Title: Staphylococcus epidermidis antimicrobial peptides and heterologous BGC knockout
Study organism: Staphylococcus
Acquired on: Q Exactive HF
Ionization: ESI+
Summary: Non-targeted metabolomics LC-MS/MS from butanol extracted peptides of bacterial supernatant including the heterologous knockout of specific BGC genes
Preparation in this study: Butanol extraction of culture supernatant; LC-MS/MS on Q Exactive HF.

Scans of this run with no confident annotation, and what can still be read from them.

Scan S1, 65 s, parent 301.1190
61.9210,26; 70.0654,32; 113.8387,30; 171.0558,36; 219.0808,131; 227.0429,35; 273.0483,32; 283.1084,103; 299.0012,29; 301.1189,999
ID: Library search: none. Ranked ion formulas (unconfirmed): C16H17N2O4+, score 0.58. Top candidate: [M+H]+ of C16H16N2O4. If C16H17N2O4+: peaks explained: 283.1084 C16H15N2O3+, 171.0558 C10H7N2O+, 70.0654 C4H8N+. Losses from the precursor: H2O to 283.1084.

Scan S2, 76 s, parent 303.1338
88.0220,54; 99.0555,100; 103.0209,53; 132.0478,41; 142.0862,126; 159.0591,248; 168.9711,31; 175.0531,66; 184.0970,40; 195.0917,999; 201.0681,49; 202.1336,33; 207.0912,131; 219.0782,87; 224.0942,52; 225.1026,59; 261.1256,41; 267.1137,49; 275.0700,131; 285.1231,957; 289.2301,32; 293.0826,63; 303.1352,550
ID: Tentatively Aspergillspin B, OCC(O)C(O)CC(O)c1nccc2c1[nH]c1ccccc12 (C16H18N2O4, [M+H]+).

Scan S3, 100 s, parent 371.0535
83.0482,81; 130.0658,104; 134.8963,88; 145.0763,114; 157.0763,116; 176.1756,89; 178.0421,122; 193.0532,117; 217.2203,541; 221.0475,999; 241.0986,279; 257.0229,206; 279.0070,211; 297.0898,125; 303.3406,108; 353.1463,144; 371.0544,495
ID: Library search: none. No confident formula. Small ions: 157.0763 C10H9N2+, 145.0763 C9H9N2+, 130.0658 C9H8N+.

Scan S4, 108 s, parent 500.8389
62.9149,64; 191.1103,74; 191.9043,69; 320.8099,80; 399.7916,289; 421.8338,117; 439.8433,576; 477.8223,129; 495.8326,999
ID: Reads as inorganic or metal-containing ion.

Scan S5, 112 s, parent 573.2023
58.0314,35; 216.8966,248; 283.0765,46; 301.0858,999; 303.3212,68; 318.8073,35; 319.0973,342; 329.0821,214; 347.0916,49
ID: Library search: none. Ranked ion formulas (unconfirmed): C35H29N2O6+, score 0.31.

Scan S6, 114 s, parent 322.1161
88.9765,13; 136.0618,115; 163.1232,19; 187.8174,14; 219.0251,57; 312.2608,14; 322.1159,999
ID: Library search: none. No confident formula. Small ions: 163.1232 C10H15N2+, 136.0618 C5H6N5+.

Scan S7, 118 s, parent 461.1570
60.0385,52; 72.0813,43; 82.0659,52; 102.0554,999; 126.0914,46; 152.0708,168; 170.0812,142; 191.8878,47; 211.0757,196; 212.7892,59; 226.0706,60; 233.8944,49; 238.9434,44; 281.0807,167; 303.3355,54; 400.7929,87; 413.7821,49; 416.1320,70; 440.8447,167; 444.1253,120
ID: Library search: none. No confident formula. Small ions: 170.0812 C8H12NO3+, 152.0708 C8H10NO2+, 102.0554 C4H8NO2+.

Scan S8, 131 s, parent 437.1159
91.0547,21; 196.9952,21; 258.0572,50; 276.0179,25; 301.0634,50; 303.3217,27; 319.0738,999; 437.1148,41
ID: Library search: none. Ranked ion formulas (unconfirmed): C15H25N4O7S2+, score 0.14.

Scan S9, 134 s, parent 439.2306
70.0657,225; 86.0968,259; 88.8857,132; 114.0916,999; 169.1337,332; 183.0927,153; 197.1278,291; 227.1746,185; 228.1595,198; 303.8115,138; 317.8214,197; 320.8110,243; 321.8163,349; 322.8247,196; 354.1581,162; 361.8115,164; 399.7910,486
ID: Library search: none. No confident formula. Small ions: 169.1337 C9H17N2O+, 114.0916 C6H12NO+, 86.0968 C5H12N+, 70.0657 C4H8N+.

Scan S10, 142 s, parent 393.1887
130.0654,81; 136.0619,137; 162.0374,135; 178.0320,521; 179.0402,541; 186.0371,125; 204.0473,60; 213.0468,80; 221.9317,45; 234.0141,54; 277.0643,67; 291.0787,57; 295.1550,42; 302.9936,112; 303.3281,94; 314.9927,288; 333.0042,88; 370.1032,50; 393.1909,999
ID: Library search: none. No confident formula. Small ions: 136.0619 C5H6N5+, 130.0654 C9H8N+.

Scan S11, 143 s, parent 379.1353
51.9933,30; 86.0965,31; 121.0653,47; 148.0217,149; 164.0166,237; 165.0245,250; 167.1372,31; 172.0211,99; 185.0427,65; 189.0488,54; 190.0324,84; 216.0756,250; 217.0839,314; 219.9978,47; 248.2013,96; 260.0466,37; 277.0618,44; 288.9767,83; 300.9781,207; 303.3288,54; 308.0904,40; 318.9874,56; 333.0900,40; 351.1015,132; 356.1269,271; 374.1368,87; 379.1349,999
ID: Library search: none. No confident formula. Losses from the precursor: C6H10O5 to 217.0839. Small ions: 121.0653 C8H9O+, 86.0965 C5H12N+.

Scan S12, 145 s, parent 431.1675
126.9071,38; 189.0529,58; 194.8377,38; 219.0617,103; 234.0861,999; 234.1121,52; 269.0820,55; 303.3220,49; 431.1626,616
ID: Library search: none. No confident formula.

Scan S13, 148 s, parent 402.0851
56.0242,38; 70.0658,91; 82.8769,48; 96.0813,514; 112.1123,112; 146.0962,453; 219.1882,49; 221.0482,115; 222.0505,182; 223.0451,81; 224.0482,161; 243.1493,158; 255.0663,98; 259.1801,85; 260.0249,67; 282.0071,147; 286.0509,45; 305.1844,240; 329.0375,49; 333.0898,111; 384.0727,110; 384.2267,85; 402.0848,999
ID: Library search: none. No confident formula. Small ions: 112.1123 C7H14N+, 96.0813 C6H10N+, 70.0658 C4H8N+.

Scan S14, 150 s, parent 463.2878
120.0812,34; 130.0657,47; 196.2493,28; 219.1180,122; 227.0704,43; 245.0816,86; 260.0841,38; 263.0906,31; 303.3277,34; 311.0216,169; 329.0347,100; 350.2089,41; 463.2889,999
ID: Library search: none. No confident formula. Small ions: 130.0657 C9H8N+, 120.0812 C8H10N+.

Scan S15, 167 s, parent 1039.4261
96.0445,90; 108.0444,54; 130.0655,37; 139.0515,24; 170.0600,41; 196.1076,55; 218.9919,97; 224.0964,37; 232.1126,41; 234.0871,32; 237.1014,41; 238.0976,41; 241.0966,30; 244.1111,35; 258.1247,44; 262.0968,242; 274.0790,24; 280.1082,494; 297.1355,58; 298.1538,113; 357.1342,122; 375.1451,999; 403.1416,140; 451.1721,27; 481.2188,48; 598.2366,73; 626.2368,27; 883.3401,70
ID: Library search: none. No confident formula. Small ions: 108.0444 C6H6NO+, 96.0445 C5H6NO+.

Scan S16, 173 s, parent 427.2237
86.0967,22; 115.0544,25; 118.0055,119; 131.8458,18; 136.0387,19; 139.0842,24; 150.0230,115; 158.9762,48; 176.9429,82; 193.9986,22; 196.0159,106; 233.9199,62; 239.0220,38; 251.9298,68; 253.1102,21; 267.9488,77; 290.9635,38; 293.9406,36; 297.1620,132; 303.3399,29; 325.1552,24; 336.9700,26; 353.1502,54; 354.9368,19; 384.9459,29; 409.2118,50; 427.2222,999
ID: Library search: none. No confident formula. Small ions: 115.0544 C9H7+, 86.0967 C5H12N+.

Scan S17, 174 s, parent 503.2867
70.0657,999 C4H8N+; 79.8696,56; 86.0969,903 C5H12N+; 99.0568,83; 120.0811,419 C8H10N+; 132.0803,88 C9H10N+; 146.0605,58 C9H8NO+; 166.0860,101 C9H12NO2+; 169.0760,72 C11H9N2+; 188.0712,285 C11H10NO2+; 189.0737,135; 192.0636,64; 197.1291,103 C10H17N2O2+; 217.1338,141 C13H17N2O+; 231.1135,102 C13H15N2O2+; 303.3403,130; 383.0680,190
ID: Ion formula probably C26H39N4O6+. This spectrum alone may not be enough to confirm it.

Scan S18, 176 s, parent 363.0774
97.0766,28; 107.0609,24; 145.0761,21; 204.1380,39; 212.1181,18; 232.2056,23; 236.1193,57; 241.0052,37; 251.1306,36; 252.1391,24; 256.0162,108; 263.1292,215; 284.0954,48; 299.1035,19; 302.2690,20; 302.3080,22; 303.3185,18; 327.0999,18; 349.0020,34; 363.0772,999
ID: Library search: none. No confident formula. Small ions: 145.0761 C9H9N2+, 107.0609 C6H7N2+, 97.0766 C5H9N2+.

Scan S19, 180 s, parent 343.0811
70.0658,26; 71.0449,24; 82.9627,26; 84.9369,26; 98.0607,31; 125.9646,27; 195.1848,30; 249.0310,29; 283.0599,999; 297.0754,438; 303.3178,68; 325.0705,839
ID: Ion C18H15O7+, likely [M+H]+ of C18H14O7; structure open.
